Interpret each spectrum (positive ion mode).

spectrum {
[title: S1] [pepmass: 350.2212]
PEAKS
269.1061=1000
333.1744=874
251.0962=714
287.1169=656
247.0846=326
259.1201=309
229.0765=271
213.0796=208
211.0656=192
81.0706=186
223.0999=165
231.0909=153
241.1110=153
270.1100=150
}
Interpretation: Fragments with one fitting formula: 81.0706 C6H9+. Retention 316 s.

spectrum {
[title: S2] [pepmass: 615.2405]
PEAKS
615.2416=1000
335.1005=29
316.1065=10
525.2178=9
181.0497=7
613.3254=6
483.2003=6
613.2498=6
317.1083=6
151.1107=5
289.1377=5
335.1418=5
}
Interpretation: Candidate ion formulas, none certain: C27H39N2O14+, score 0.08. Precursor loses C5H8O4 to 483.2003. Retention 281 s.

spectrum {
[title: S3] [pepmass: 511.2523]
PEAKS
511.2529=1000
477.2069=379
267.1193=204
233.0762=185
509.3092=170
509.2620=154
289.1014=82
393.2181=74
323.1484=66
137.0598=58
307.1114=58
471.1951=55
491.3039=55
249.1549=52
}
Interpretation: Best ion formula, uncertain: C24H40NaO10+. This scan alone may not settle the call. Retention 322 s.

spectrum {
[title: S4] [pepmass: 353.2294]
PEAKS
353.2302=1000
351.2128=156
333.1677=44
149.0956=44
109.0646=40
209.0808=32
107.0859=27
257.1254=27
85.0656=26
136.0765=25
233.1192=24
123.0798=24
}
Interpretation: Best ion formula, uncertain: C18H34NaO5+. This scan alone may not settle the call. Retention 313 s.

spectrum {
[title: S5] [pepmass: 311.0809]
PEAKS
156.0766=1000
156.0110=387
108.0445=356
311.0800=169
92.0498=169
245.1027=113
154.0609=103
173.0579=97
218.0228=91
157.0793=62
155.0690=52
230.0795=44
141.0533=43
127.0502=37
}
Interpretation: Likely Sulfadimethoxine, COc1cc(NS(=O)(=O)c2ccc(N)cc2)nc(OC)n1 (C12H14N4O4S, [M+H]+). Likely class: Benzene and substituted derivatives. Retention 267 s.
Peak assignments: 311.0800: C12H15N4O4S+ precursor | 245.1027: C12H13N4O2+ (H2O2S lost) | 218.0228: C6H8N3O4S+ from *S(=O)(=O)Nc1cc(OC)nc(OC)n1 | 156.0766: C6H10N3O2+ from *Nc1cc(OC)nc(OC)n1 | 156.0110: C6H6NO2S+ from *S(=O)(=O)c1ccc(N)cc1 | 154.0609: C6H8N3O2+ from *Nc1cc(OC)nc(OC)n1 | 108.0445: C6H6NO+ | 92.0498: C6H6N+ from *c1ccc(N)cc1
Possible structures for C12H14N4O4S [M+H]+ (probability): Sulfadimethoxine, COc1cc(NS(=O)(=O)c2ccc(N)cc2)nc(OC)n1: 0.79 | sulphamoprine, COc1cc(OC)nc(NS(=O)(=O)c2ccc(N)cc2)n1: 0.09 | Sulfadoxine, COc1ncnc(NS(=O)(=O)c2ccc(N)cc2)c1OC: 0.05 | other: 0.07

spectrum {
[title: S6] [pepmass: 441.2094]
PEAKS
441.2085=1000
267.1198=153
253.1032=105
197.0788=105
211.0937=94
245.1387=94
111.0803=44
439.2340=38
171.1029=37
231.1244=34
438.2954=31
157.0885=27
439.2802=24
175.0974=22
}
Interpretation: Best ion formula, uncertain: C20H34NaO9+. Retention 308 s.
Peak assignments: 441.2085: C20H34NaO9+ precursor | 267.1198: C12H20NaO5+ | 253.1032: C11H18NaO5+ | 245.1387: C12H21O5+ | 231.1244: C11H19O5+ | 211.0937: C9H16NaO4+ | 197.0788: C8H14NaO4+ | 175.0974: C8H15O4+ | 171.1029: C9H15O3+ | 111.0803: C7H11O+

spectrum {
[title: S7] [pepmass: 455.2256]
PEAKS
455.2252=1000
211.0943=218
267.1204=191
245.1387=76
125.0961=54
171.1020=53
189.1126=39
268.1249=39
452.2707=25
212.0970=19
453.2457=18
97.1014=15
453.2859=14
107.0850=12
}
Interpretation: Best ion formula, uncertain: C21H36NaO9+. Retention 323 s.
Peak assignments: 455.2252: C21H36NaO9+ precursor | 267.1204: C12H20NaO5+ | 245.1387: C12H21O5+ | 211.0943: C9H16NaO4+ | 189.1126: C9H17O4+ | 171.1020: C9H15O3+ | 125.0961: C8H13O+ | 107.0850: C8H11+ | 97.1014: C7H13+

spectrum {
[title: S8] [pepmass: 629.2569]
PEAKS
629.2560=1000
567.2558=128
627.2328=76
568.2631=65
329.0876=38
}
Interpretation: Best ion formula, uncertain: C31H42NaO12+. Retention 296 s.
Peak assignments: 629.2560: C31H42NaO12+ precursor | 568.2631: C30H41NaO9+• | 567.2558: C30H40NaO9+ (CH2O3 lost) | 329.0876: C14H17O9+

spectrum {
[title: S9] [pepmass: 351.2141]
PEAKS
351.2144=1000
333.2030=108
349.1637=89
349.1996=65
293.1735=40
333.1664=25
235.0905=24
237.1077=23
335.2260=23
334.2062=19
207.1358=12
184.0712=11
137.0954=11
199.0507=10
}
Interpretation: Best ion formula, uncertain: C18H32NaO5+. Another ion of the same compound would help confirm this. Retention 264 s.

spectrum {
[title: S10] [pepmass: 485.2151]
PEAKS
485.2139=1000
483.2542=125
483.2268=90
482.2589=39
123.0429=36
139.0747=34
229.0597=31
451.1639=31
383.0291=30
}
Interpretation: Ion formula C25H34NaO8+; adduct and structure open. Another ion of the same compound would help confirm this. Retention 287 s.

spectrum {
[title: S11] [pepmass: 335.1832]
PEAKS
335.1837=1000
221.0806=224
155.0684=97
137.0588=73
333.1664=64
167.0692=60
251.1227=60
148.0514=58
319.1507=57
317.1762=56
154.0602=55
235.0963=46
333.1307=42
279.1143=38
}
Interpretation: Best ion formula, uncertain: C17H28NaO5+. This scan alone may not settle the call. Retention 265 s.

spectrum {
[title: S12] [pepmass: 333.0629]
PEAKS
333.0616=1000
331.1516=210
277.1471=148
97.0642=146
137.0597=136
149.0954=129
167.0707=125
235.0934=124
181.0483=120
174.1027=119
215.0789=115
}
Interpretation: Ion formula C12H14N4NaO4S+; adduct and structure open. Likely class: Benzene and substituted derivatives. Another ion of the same compound would help confirm this. Retention 268 s.
Peak assignments: 333.0616: C12H14N4NaO4S+ precursor | 174.1027: C10H12N3+ | 167.0707: C9H11O3+ | 149.0954: C10H13O+ | 137.0597: C8H9O2+ | 97.0642: C6H9O+

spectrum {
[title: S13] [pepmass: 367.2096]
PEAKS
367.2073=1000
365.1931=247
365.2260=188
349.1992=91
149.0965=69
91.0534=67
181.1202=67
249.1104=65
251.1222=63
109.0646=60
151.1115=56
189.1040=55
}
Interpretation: Best ion formula, uncertain: C18H32NaO6+. Retention 301 s.

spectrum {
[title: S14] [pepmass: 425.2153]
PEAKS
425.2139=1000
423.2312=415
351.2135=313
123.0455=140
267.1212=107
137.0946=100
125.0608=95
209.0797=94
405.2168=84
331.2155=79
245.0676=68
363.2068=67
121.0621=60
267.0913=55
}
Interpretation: Precursor loses C2H2O3 to 351.2135. Fragments with one fitting formula: 125.0608 C7H9O2+. Retention 299 s.

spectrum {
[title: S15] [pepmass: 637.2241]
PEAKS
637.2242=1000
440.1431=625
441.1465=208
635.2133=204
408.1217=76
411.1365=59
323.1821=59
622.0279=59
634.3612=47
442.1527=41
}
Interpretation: Best ion formula, uncertain: C32H38NaO12+. Retention 294 s.
Peak assignments: 637.2242: C32H38NaO12+ precursor | 440.1431: C22H25NaO8+•
Possible structures for C32H38O12 [M+Na]+ (probability): buddlenol C, COc1cc(C(O)C(CO)Oc2c(OC)cc(C3OCC4C(c5cc(OC)c(O)c(OC)c5)OCC34)cc2OC)ccc1O: 0.17 | COc1ccc(C(O)C(CO)Oc2c(OC)cc(C3OCC4C(c5cc(OC)c(O)c(OC)c5)OCC34)cc2OC)cc1O: 0.03 | other: 0.80

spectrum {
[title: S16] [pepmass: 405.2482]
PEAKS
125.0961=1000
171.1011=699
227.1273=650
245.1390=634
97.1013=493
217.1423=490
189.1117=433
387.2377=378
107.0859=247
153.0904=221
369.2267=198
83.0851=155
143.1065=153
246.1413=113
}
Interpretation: Best ion formula, uncertain: C20H37O8+. Retention 317 s.
Peak assignments: 387.2377: C20H35O7+ (H2O lost) | 369.2267: C20H33O6+ (2 H2O lost) | 245.1390: C12H21O5+ | 227.1273: C12H19O4+ | 217.1423: C11H21O4+ | 189.1117: C9H17O4+ | 171.1011: C9H15O3+ | 153.0904: C9H13O2+ | 143.1065: C8H15O2+ | 125.0961: C8H13O+ | 107.0859: C8H11+ | 97.1013: C7H13+ | 83.0851: C6H11+

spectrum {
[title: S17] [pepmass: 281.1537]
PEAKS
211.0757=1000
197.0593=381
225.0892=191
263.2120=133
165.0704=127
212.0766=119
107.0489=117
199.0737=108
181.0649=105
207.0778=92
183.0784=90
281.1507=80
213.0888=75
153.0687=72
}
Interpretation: Ion C19H21O2+, likely [M+H]+ of C19H20O2; structure open. Retention 281 s.
Peak assignments: 281.1507: C19H21O2+ precursor | 211.0757: C14H11O2+ (C5H10 lost) | 197.0593: C13H9O2+ (C6H12 lost) | 181.0649: C13H9O+ | 165.0704: C13H9+ | 153.0687: C12H9+ | 107.0489: C7H7O+

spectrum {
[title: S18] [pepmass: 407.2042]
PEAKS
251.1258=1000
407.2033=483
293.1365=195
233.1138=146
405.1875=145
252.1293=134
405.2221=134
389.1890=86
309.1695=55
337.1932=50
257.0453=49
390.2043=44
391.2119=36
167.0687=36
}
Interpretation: Best ion formula, uncertain: C20H32NaO7+. Retention 284 s.
Peak assignments: 407.2033: C20H32NaO7+ precursor | 251.1258: C12H20NaO4+ | 233.1138: C12H18NaO3+

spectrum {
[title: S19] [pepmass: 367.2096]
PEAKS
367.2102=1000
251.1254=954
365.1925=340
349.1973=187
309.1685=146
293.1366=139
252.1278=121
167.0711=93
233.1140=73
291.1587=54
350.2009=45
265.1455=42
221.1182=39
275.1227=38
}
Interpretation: Ion C18H32NaO6+, likely [M+Na]+ of C18H32O6; structure open. Retention 264 s.
Peak assignments: 367.2102: C18H32NaO6+ precursor | 349.1973: C18H30NaO5+ (H2O lost) | 293.1366: C14H22NaO5+ (C4H10O lost) | 265.1455: C15H21O4+ | 251.1254: C12H20NaO4+ | 233.1140: C12H18NaO3+ | 167.0711: C9H11O3+

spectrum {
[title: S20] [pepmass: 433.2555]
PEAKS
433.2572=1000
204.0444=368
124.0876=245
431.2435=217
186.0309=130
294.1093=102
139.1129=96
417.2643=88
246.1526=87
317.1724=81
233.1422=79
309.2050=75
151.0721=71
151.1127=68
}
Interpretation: Fragments with one fitting formula: 151.1127 C10H15O+, 139.1129 C9H15O+. Retention 337 s.

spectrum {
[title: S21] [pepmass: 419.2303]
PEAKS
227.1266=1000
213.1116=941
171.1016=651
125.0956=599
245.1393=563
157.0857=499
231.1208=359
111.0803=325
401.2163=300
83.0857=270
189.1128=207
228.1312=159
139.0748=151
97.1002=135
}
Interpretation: Best ion formula, uncertain: C20H35O9+. Retention 312 s.
Peak assignments: 401.2163: C20H33O8+ (H2O lost) | 245.1393: C12H21O5+ | 227.1266: C12H19O4+ | 213.1116: C11H17O4+ | 189.1128: C9H17O4+ | 171.1016: C9H15O3+ | 157.0857: C8H13O3+ | 139.0748: C8H11O2+ | 125.0956: C8H13O+ | 111.0803: C7H11O+ | 97.1002: C7H13+ | 83.0857: C6H11+

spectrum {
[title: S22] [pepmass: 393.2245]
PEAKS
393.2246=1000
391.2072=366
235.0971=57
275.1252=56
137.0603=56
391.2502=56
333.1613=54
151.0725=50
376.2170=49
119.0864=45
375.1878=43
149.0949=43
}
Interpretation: Best ion formula, uncertain: C20H34NaO6+. Retention 295 s.

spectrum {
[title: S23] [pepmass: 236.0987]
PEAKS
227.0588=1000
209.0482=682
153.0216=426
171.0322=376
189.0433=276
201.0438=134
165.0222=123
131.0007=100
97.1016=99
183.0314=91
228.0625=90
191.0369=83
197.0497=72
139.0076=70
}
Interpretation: Likely calcium adduct ion: CaC8H22NO2S+. Retention 326 s.

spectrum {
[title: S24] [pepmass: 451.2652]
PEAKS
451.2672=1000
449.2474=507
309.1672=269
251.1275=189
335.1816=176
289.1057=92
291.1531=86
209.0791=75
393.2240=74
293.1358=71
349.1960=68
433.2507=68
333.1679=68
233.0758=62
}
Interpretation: Best ion formula, uncertain: C23H40NaO7+. Retention 312 s.
Peak assignments: 451.2672: C23H40NaO7+ precursor | 393.2240: C20H34NaO6+ (C3H6O lost) | 349.1960: C18H30NaO5+ | 335.1816: C17H28NaO5+ | 333.1679: C17H26NaO5+ | 309.1672: C15H26NaO5+ | 293.1358: C14H22NaO5+ | 251.1275: C14H19O4+ | 209.0791: C9H14NaO4+

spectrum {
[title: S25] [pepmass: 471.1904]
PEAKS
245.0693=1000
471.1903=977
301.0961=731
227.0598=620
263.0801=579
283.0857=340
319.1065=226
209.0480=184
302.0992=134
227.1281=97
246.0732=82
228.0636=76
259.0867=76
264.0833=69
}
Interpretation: Candidate ion formulas, none certain: C21H32N2O8P+, score 0.16. Retention 327 s.

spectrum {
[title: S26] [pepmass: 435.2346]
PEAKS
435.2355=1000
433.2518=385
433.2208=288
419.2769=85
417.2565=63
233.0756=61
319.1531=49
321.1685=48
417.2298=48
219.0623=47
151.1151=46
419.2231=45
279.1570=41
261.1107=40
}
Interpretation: Best ion formula, uncertain: C22H36NaO7+. This scan alone may not settle the call. Retention 299 s.

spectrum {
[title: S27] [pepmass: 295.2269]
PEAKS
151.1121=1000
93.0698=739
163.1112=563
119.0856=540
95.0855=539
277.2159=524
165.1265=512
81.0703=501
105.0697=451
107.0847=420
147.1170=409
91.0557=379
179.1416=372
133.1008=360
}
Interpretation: Ion C18H31O3+, likely [M+H]+ of C18H30O3; structure open. Retention 315 s.
Peak assignments: 277.2159: C18H29O2+ (H2O lost) | 165.1265: C11H17O+ | 163.1112: C11H15O+ | 151.1121: C10H15O+ | 147.1170: C11H15+ | 133.1008: C10H13+ | 119.0856: C9H11+ | 107.0847: C8H11+ | 105.0697: C8H9+ | 95.0855: C7H11+ | 93.0698: C7H9+ | 81.0703: C6H9+

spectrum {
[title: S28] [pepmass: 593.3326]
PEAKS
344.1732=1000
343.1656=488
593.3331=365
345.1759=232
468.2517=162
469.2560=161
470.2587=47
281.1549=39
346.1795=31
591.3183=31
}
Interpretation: Ion C33H45N4O6+, likely [M+H]+ of C33H44N4O6; structure open. Likely class: Tetrapyrroles and derivatives. Retention 280 s.
Peak assignments: 593.3331: C33H45N4O6+ precursor | 469.2560: C28H37O6+ | 343.1656: C19H23N2O4+
Possible structures for C33H44N4O6 [M+H]+ (probability): CCC1=C(C)C(Cc2[nH]c(C=C3N=C(CC4NC(=O)C(C)C4CC)C(C)=C3CCC(=O)O)c(CCC(=O)O)c2C)NC1=O (in silico): 0.16 | other: 0.84

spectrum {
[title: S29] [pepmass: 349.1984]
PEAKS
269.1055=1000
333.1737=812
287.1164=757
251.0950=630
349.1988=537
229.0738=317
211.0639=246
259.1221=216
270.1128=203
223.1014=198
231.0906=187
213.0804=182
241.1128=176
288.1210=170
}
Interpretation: Best ion formula, uncertain: C18H30NaO5+. This scan alone may not settle the call. Much of the strong signal is not assigned to this ion. Retention 314 s.

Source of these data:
Organism: Homo sapiens
Acquired on: maXis
Preparation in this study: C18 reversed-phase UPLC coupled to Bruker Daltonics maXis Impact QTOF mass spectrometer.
Study design: Human fecal samples analysed by untargeted LC-MS metabolomics.
Sample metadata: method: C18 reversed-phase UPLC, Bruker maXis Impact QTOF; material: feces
Project: ONR - Human- QTOF
Accession: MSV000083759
